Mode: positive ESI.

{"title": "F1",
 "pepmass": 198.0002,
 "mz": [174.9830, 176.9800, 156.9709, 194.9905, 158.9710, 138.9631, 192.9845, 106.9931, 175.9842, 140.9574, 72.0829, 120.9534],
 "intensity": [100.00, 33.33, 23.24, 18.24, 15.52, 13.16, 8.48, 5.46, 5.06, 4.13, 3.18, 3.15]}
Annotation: Likely inorganic or metal-containing ion. Confidence 0.80. RT = 3.7 min

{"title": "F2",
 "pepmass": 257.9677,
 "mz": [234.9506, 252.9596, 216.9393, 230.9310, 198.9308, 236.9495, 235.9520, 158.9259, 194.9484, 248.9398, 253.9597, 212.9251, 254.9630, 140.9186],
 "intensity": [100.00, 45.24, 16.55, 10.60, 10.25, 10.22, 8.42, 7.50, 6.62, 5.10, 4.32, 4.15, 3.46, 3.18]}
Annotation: Likely inorganic or metal-containing ion. Confidence 0.80. RT = 3.8 min

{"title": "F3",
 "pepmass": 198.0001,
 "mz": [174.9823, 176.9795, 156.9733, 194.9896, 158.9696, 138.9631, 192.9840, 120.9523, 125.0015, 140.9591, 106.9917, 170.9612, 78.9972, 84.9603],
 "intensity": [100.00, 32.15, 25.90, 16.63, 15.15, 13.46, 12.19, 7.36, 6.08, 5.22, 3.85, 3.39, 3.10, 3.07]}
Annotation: Likely inorganic or metal-containing ion. Confidence 0.80. RT = 3.8 min

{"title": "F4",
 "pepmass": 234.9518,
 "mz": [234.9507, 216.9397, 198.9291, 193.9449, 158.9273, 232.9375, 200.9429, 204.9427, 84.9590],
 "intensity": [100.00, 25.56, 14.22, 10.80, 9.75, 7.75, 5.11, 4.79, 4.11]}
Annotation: Likely inorganic or metal-containing ion. Confidence 0.80. RT = 3.8 min

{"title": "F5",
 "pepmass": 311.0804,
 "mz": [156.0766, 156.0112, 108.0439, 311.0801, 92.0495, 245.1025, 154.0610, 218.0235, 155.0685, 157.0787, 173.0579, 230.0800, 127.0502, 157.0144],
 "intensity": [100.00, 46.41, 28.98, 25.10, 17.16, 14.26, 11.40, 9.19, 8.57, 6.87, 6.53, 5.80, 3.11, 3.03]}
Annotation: Likely Sulfadimethoxine, COc1cc(NS(=O)(=O)c2ccc(N)cc2)nc(OC)n1 (C12H14N4O4S, [M+H]+). Confidence 0.79. RT = 3.8 min.
Candidates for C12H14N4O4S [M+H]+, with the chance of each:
  79% Sulfadimethoxine, COc1cc(NS(=O)(=O)c2ccc(N)cc2)nc(OC)n1
  9% sulphamoprine, COc1cc(OC)nc(NS(=O)(=O)c2ccc(N)cc2)n1
  5% Sulfadoxine, COc1ncnc(NS(=O)(=O)c2ccc(N)cc2)c1OC
  7% other
Peaks:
  92.0495 = C6H6N+ (*c1ccc(N)cc1)
  108.0439 = C6H6NO+
  154.0610 = C6H8N3O2+ (*Nc1cc(OC)nc(OC)n1)
  156.0112 = C6H6NO2S+ (*S(=O)(=O)c1ccc(N)cc1)
  156.0766 = C6H10N3O2+ (*Nc1cc(OC)nc(OC)n1)
  218.0235 = C6H8N3O4S+ (*S(=O)(=O)Nc1cc(OC)nc(OC)n1)
  245.1025 = C12H13N4O2+ (loss of H2O2S)
  311.0801 = C12H15N4O4S+ (precursor)

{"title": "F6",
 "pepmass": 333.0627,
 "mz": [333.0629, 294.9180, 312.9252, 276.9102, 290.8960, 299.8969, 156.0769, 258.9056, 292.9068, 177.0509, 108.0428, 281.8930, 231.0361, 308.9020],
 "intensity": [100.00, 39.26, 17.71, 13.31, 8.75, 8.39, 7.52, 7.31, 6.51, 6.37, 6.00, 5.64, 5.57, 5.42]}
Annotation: The ion is C12H14N4NaO4S+. This ion alone may not settle the call. RT = 3.9 min

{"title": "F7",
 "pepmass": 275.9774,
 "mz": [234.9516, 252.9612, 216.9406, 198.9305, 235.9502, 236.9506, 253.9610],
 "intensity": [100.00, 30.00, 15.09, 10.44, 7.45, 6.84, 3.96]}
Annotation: Likely inorganic or metal-containing ion. Confidence 0.80. RT = 3.9 min

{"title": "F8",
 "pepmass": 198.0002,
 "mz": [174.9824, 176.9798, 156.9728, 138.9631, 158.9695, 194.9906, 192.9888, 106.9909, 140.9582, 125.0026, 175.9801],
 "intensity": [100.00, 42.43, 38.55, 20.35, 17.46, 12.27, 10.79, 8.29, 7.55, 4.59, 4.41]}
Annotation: Likely inorganic or metal-containing ion. Confidence 0.80. RT = 4.1 min

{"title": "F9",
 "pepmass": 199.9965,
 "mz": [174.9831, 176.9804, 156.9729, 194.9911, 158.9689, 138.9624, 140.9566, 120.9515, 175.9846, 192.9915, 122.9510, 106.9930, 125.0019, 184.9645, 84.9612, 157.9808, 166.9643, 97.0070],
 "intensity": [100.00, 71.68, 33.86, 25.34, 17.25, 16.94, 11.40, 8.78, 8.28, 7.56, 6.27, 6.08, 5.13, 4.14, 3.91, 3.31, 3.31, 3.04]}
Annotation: Likely inorganic or metal-containing ion. Confidence 0.80. RT = 4.1 min

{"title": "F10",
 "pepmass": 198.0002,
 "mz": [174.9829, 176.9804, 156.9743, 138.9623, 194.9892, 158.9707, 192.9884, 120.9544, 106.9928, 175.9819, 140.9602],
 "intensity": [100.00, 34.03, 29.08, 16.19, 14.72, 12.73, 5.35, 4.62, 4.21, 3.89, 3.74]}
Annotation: Likely inorganic or metal-containing ion. Confidence 0.80. RT = 4.1 min

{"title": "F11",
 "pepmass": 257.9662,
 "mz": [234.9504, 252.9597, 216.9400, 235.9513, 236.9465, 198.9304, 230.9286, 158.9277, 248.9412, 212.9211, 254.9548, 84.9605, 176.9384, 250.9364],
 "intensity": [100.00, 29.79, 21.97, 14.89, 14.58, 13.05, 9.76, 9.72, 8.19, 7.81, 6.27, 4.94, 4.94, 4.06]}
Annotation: Likely inorganic or metal-containing ion. Confidence 0.80. RT = 4.3 min

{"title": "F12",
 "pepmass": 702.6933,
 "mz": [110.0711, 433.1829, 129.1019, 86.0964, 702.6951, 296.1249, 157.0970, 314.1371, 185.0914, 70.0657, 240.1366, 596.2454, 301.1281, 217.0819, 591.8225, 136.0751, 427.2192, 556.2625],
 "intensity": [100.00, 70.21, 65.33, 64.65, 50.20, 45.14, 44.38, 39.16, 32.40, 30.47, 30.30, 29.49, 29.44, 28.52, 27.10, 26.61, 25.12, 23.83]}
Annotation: Unassigned. RT = 4.3 min

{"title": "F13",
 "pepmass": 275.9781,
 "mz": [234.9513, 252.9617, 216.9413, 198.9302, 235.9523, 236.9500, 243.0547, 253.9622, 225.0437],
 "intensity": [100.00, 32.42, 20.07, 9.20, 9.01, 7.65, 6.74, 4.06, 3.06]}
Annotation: Likely inorganic or metal-containing ion. Confidence 0.80. RT = 4.4 min

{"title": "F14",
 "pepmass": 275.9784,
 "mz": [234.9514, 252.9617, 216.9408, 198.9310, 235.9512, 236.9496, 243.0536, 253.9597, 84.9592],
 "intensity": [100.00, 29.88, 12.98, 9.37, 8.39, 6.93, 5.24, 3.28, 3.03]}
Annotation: Likely inorganic or metal-containing ion. Confidence 0.80. RT = 4.4 min

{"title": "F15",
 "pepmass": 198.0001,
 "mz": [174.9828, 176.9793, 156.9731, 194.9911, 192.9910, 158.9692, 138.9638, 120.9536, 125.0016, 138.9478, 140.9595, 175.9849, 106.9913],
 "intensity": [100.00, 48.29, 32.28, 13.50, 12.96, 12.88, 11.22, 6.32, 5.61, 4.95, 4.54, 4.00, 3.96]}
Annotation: Likely inorganic or metal-containing ion. Confidence 0.80. RT = 4.5 min

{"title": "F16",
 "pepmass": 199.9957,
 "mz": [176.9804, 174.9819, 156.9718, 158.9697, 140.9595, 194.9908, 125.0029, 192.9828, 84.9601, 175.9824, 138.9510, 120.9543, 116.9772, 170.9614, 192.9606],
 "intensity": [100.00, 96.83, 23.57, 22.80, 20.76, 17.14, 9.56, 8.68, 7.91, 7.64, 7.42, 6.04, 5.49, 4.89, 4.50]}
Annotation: Likely inorganic or metal-containing ion. Confidence 0.80. RT = 4.5 min

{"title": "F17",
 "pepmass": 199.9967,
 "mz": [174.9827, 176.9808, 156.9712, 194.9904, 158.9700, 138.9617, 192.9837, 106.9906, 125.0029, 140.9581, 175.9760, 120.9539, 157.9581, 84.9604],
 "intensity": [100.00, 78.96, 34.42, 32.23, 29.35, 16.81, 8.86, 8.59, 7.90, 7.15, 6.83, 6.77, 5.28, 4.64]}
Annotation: Likely inorganic or metal-containing ion. Confidence 0.80. RT = 4.6 min

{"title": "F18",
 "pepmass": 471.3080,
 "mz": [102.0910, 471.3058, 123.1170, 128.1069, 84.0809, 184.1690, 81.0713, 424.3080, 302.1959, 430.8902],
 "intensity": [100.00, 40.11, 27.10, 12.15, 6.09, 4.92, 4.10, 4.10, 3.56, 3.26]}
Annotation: C24H43N2O7+; most likely C24H42N2O7 as [M+H]+. No structure assigned. Confidence 0.80. RT = 4.6 min.
Peaks:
  84.0809 = C5H10N+
  102.0910 = C5H12NO+
  123.1170 = C9H15+
  128.1069 = C7H14NO+
  184.1690 = C11H22NO+
  471.3058 = C24H43N2O7+ (precursor)

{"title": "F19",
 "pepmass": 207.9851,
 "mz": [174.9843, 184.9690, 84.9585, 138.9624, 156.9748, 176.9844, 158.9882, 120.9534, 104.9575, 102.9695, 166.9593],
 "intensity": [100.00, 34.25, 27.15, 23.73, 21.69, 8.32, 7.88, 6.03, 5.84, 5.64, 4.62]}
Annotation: Likely inorganic or metal-containing ion. Confidence 0.80. RT = 4.7 min

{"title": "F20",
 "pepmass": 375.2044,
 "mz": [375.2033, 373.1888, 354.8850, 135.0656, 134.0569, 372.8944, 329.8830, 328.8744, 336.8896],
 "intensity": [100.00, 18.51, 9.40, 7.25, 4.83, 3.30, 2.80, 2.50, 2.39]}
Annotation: The ion is C22H28N2NaO2+. This ion alone may not settle the call. RT = 4.7 min

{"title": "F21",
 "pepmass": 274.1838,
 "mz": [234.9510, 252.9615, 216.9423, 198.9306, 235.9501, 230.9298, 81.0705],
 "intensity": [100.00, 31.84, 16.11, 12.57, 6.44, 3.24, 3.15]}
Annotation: Likely inorganic or metal-containing ion. Confidence 0.80. RT = 4.7 min

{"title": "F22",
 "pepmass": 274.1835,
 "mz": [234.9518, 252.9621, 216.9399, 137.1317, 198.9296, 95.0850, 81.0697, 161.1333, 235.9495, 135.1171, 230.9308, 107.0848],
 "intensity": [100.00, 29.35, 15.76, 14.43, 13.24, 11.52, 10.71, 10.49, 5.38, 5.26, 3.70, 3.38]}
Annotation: Likely inorganic or metal-containing ion. Confidence 0.80. RT = 4.7 min

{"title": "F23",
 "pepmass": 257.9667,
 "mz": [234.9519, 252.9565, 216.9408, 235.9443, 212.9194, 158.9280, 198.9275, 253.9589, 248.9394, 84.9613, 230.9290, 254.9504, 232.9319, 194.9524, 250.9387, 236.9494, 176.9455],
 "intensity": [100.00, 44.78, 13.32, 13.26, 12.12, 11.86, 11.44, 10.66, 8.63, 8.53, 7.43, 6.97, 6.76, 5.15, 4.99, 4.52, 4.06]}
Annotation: Likely inorganic or metal-containing ion. Confidence 0.80. RT = 4.8 min

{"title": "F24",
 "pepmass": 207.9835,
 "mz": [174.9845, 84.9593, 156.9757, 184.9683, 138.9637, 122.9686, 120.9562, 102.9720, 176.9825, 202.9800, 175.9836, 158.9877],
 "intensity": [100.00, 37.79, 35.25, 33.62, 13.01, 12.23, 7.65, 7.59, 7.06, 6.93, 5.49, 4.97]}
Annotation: Likely inorganic or metal-containing ion. Confidence 0.80. RT = 4.9 min

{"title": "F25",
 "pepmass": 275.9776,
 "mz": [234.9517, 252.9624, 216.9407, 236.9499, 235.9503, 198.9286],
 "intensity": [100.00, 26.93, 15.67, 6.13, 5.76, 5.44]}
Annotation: Likely inorganic or metal-containing ion. Confidence 0.80. RT = 4.9 min

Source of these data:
Organism or sample type: Mus musculus
MS platform: impact
Preparation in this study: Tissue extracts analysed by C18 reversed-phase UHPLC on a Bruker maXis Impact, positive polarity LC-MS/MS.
Treatment: Candida colonization
Method: C18 RP-UHPLC positive maXis Impact
Material: uterus
